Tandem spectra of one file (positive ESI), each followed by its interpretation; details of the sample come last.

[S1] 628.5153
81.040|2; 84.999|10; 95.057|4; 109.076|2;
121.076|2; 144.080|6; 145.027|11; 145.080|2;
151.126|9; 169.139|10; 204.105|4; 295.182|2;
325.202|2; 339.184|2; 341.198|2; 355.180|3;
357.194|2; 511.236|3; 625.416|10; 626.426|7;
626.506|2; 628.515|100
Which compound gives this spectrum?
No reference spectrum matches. No formula scored well. By mass alone: 109.076 C6H9N2+. Observed at 8.2 min.

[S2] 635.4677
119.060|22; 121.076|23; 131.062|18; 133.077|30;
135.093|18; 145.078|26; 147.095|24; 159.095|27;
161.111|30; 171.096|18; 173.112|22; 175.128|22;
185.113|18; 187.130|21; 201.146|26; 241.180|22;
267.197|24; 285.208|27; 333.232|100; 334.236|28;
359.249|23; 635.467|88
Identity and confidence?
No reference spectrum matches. No formula scored well. By mass alone: 119.060 C7H7N2+. Observed at 8.2 min.

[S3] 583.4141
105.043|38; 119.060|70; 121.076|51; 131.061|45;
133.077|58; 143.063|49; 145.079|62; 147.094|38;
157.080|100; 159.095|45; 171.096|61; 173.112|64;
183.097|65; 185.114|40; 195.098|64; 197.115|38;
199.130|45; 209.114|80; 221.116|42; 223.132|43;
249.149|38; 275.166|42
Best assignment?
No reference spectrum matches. No formula scored well. By mass alone: 119.060 C7H7N2+. Observed at 8.2 min.

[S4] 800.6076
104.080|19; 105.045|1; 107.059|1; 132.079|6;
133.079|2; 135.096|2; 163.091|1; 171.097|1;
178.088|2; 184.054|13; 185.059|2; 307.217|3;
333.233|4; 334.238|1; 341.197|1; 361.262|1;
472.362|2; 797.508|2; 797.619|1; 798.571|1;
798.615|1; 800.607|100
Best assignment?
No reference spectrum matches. No formula scored well. By mass alone: 105.045 C6H5N2+. Observed at 8.3 min.

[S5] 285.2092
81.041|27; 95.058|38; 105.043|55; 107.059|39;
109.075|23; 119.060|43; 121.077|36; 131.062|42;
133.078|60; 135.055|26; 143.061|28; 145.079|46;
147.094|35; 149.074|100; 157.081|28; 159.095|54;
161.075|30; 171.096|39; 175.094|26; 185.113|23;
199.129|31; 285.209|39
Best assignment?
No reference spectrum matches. No formula scored well. Observed at 8.3 min.

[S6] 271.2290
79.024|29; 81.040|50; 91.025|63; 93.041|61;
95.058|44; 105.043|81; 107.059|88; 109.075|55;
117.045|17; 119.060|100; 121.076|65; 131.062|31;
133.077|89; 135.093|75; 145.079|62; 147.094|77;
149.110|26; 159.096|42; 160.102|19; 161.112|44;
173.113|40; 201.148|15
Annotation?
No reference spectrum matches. No formula scored well. Observed at 8.3 min.

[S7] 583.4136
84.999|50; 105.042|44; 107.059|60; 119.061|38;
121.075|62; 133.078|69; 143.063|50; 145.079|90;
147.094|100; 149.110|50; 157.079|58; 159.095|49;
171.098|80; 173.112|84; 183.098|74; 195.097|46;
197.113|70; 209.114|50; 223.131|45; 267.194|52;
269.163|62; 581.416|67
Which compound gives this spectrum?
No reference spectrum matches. No formula scored well. By mass alone: 119.061 C7H7N2+. Observed at 8.3 min.

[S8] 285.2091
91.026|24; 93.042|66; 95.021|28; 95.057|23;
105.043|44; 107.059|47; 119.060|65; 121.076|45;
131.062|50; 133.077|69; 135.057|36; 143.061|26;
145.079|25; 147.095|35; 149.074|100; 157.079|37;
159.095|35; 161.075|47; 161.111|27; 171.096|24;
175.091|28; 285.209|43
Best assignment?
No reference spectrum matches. No formula scored well. Observed at 8.3 min.

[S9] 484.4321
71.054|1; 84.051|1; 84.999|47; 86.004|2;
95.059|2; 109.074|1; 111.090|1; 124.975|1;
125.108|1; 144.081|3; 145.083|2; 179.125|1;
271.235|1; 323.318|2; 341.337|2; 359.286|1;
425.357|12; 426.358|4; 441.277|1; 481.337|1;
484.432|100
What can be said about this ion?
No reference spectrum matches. No formula scored well. Losses from the precursor: C3H9N to 425.357. By mass alone: 144.081 C10H10N+. Observed at 8.4 min.

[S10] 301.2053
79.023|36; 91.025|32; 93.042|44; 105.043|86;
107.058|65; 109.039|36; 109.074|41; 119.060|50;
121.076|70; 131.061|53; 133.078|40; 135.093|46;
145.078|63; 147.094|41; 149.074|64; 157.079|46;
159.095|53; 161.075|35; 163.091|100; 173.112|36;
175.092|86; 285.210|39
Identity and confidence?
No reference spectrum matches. No formula scored well. Observed at 8.4 min.

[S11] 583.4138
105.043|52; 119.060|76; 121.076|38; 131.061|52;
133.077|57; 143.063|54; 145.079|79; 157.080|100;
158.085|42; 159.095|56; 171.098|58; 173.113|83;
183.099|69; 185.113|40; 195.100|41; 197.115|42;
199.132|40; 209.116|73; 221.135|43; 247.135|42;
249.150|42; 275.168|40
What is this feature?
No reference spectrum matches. No formula scored well. By mass alone: 119.060 C7H7N2+. Observed at 8.4 min.

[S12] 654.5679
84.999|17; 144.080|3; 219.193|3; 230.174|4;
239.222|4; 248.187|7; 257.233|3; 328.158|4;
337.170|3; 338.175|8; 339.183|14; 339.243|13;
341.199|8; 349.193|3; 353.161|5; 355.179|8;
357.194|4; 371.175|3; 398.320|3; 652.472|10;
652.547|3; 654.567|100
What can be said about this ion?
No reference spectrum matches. No formula scored well. By mass alone: 144.080 C10H10N+. Observed at 8.6 min.

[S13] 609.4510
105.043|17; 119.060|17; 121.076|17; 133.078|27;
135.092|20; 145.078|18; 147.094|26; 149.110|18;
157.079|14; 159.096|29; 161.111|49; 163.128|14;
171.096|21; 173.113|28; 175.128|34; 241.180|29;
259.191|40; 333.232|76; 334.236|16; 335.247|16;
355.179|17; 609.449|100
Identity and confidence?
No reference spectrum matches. No formula scored well. By mass alone: 119.060 C7H7N2+. Observed at 8.7 min.

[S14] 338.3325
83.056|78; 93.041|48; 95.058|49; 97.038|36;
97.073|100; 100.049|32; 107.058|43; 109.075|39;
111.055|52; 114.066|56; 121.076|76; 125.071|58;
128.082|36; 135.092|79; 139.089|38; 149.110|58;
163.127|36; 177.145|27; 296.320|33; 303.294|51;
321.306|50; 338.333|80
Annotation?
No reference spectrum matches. No formula scored well. Losses from the precursor: NH3 to 321.306. By mass alone: 125.071 C6H9N2O+, 114.066 C4H8N3O+. Observed at 8.7 min.

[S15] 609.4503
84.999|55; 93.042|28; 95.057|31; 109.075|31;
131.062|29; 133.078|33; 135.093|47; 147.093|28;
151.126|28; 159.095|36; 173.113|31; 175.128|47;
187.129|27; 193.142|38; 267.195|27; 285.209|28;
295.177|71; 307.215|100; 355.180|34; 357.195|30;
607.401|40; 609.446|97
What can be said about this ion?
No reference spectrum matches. No formula scored well. Observed at 8.8 min.

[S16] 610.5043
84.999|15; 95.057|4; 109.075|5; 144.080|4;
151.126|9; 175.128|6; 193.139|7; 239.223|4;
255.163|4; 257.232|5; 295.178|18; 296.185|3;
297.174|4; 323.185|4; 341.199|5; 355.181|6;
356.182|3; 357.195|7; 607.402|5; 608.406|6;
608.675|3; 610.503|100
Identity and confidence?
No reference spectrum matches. No formula scored well. By mass alone: 144.080 C10H10N+, 109.075 C6H9N2+. Observed at 8.8 min.

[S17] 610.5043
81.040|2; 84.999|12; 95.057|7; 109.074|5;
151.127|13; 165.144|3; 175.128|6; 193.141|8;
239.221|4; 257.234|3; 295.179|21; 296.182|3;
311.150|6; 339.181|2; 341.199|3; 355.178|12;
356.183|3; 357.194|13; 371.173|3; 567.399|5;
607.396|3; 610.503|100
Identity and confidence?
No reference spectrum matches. No formula scored well. Observed at 8.8 min.

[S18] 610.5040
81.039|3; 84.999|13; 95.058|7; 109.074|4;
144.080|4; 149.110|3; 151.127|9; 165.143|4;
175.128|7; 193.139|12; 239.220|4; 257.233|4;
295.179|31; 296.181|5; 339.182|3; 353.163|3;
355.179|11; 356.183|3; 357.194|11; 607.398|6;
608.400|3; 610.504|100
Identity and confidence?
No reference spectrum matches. No formula scored well. Observed at 8.9 min.

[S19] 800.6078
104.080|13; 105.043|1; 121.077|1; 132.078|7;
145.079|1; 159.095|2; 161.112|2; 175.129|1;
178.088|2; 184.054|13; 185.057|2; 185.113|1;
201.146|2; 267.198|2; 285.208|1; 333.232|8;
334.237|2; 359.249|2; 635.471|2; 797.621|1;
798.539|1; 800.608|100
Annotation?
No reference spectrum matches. No formula scored well. Observed at 8.9 min.

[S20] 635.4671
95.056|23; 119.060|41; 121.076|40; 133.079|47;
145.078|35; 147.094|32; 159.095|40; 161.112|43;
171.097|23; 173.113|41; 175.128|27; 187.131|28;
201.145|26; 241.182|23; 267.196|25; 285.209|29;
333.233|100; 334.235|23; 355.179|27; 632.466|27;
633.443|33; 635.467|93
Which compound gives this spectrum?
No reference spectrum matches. No formula scored well. By mass alone: 119.060 C7H7N2+. Observed at 8.9 min.

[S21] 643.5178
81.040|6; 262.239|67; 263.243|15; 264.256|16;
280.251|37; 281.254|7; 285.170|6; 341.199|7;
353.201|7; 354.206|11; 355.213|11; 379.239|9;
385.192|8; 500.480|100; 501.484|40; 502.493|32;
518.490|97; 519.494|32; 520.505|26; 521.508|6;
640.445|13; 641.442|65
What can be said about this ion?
Ion formula probably C36H72N2O5P+. This ion alone may not settle the call. Observed at 9.5 min.

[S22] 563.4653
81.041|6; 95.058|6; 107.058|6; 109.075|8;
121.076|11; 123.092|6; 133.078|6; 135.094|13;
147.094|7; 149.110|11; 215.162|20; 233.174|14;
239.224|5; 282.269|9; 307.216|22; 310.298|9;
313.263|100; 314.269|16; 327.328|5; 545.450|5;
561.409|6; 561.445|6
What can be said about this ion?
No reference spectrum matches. No formula scored well. By mass alone: 123.092 C7H11N2+. Observed at 9.6 min.

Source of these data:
Organism or sample type: Sarcophyton glaucum
Acquired on: maXis
Study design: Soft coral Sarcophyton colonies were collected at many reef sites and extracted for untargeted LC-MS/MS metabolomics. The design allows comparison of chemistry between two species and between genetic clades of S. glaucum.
Sample: material: soft coral tissue, dried; genotype: clade D; extract: dichloromethane-methanol (1:1); latitude and longitude as deposited: 7.08 N, 134.26 E; method: C18 reverse phase, ESI positive, maXis
Study: Sarcophyton coral samples from Palau
